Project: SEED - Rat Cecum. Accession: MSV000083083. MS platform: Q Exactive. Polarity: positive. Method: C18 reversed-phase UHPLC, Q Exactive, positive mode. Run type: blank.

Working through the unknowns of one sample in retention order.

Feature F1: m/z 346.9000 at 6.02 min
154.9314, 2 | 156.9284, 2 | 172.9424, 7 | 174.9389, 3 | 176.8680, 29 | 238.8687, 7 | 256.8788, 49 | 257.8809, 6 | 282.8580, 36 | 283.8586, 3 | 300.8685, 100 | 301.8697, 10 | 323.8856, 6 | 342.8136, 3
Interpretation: Reads as inorganic or metal-containing ion.

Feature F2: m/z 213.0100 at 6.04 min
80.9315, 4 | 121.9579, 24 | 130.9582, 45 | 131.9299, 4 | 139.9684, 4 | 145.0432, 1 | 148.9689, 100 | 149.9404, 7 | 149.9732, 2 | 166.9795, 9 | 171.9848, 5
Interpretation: Reads as inorganic or metal-containing ion.

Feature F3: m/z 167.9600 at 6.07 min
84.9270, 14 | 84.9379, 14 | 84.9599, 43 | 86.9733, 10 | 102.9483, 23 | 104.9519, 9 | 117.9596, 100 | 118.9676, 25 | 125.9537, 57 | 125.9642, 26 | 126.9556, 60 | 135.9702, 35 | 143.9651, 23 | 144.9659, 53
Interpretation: Reads as inorganic or metal-containing ion.

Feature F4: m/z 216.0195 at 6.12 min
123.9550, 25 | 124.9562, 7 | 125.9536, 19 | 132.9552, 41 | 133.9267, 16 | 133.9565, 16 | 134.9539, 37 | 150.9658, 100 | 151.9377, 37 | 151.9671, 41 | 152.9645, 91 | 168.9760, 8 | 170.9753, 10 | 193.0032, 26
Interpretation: Reads as inorganic or metal-containing ion.

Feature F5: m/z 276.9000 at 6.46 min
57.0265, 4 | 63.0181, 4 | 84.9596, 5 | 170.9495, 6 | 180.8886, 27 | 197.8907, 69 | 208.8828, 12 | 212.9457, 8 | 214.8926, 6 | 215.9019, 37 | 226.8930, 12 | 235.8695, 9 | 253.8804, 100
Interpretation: Reads as inorganic or metal-containing ion.

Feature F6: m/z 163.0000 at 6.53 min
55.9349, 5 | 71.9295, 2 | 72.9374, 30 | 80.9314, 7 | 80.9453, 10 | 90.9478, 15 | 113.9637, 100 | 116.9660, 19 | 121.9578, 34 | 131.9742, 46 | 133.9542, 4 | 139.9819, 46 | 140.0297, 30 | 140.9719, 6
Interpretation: Reads as inorganic or metal-containing ion.

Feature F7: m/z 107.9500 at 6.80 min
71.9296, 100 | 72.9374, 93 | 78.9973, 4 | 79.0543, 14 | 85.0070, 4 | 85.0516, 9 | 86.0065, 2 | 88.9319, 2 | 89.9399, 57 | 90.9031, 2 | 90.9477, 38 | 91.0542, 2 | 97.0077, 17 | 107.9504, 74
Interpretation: Reads as inorganic or metal-containing ion.

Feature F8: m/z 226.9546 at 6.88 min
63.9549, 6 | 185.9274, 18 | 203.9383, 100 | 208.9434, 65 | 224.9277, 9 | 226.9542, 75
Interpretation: Reads as inorganic or metal-containing ion.

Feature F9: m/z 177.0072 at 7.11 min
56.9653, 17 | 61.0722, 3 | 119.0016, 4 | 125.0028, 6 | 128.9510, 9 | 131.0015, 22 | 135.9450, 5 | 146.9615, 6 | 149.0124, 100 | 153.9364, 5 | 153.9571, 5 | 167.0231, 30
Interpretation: Reads as calcium adduct ion (CaC4H9O5+).

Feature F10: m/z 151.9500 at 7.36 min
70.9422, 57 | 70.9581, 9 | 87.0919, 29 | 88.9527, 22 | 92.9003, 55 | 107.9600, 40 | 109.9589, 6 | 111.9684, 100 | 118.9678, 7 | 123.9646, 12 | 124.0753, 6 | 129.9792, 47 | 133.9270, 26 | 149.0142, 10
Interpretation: Reads as inorganic or metal-containing ion.

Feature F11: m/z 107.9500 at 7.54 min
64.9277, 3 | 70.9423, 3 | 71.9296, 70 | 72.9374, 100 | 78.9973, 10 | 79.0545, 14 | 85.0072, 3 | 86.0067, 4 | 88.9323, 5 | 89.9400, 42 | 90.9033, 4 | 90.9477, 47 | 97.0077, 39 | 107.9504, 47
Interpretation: Reads as inorganic or metal-containing ion.

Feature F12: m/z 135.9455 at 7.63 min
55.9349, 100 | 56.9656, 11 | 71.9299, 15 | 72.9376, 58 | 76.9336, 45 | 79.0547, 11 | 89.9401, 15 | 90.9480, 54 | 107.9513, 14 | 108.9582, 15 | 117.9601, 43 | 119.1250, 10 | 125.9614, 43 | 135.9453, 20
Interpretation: Reads as inorganic or metal-containing ion.

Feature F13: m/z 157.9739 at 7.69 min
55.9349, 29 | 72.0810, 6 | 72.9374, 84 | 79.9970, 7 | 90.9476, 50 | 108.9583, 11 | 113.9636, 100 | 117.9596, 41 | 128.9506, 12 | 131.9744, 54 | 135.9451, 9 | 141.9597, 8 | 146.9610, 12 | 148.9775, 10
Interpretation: Reads as inorganic or metal-containing ion.

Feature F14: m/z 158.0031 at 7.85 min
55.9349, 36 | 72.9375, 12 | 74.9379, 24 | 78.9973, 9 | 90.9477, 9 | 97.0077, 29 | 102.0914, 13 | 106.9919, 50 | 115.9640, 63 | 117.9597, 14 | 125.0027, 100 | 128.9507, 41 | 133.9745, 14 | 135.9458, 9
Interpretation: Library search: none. No confident formula.

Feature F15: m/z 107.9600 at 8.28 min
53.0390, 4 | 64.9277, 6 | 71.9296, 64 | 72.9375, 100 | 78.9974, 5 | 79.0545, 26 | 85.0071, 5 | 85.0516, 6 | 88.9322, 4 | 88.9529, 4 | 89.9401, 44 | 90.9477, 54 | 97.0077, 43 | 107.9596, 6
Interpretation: Reads as inorganic or metal-containing ion.

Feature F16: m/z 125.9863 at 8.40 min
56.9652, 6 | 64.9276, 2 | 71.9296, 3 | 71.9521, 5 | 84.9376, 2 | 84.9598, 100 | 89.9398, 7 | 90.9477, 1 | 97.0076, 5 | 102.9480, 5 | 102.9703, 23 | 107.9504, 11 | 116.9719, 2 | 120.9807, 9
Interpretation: Reads as inorganic or metal-containing ion.

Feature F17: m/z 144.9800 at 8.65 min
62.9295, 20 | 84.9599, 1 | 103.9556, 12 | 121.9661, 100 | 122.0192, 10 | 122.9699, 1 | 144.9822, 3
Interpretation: Reads as inorganic or metal-containing ion.

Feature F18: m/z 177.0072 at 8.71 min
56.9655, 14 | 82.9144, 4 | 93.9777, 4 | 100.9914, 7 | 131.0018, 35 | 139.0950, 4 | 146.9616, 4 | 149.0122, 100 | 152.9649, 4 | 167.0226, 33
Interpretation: Reads as calcium adduct ion (CaC4H9O5+).

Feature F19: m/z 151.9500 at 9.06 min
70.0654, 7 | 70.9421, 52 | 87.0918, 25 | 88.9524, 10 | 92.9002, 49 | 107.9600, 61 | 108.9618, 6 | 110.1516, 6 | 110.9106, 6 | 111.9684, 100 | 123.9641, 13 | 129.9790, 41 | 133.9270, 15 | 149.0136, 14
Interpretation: Reads as inorganic or metal-containing ion.

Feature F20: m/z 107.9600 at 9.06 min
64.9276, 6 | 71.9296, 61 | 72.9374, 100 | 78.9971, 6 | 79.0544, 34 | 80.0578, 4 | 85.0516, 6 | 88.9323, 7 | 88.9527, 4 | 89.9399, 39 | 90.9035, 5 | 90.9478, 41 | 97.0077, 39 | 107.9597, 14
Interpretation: Reads as inorganic or metal-containing ion.

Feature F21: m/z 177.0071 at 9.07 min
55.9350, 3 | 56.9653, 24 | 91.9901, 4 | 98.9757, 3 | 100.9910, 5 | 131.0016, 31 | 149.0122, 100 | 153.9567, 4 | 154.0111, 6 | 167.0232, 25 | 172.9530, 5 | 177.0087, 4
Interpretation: Reads as calcium adduct ion (CaC4H9O5+).

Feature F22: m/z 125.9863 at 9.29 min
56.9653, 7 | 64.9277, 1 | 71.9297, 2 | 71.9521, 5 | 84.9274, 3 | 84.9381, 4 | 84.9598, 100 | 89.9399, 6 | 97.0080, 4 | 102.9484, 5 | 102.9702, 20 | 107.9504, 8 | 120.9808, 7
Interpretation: Reads as inorganic or metal-containing ion.

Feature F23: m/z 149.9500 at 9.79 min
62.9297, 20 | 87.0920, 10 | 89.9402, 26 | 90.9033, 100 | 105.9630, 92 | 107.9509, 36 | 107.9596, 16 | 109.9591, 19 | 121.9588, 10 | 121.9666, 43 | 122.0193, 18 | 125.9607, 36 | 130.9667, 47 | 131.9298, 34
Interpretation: Reads as inorganic or metal-containing ion.

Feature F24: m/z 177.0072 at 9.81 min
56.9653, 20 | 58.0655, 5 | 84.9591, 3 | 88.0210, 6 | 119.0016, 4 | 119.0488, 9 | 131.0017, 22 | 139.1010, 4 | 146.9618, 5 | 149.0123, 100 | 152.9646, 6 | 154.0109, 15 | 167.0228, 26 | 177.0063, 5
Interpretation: Reads as calcium adduct ion (CaC4H9O5+).

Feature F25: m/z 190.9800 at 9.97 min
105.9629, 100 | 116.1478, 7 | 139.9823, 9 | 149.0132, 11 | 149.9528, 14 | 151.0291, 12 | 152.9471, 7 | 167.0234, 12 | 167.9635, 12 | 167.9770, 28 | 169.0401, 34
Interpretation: Reads as inorganic or metal-containing ion. This scan alone may not settle the call.

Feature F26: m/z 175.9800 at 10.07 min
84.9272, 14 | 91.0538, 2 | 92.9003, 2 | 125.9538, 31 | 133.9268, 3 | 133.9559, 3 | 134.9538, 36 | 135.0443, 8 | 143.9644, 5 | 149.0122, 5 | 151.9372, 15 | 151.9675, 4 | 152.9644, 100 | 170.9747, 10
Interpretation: Reads as inorganic or metal-containing ion.

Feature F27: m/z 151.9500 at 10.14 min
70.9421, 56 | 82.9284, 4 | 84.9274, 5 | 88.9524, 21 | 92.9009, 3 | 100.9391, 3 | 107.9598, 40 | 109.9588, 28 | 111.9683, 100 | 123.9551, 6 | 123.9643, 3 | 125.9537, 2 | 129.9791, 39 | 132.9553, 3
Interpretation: Reads as inorganic or metal-containing ion.

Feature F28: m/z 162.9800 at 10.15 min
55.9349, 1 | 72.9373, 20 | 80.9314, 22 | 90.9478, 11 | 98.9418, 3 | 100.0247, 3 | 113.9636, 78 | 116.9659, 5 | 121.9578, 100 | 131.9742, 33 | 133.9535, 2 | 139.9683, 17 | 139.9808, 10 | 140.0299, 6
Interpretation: Reads as inorganic or metal-containing ion.

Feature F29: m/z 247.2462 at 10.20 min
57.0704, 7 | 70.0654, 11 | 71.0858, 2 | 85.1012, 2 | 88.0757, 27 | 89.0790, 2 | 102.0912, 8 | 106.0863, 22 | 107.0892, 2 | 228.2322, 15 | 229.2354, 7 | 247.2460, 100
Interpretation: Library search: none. No confident formula.
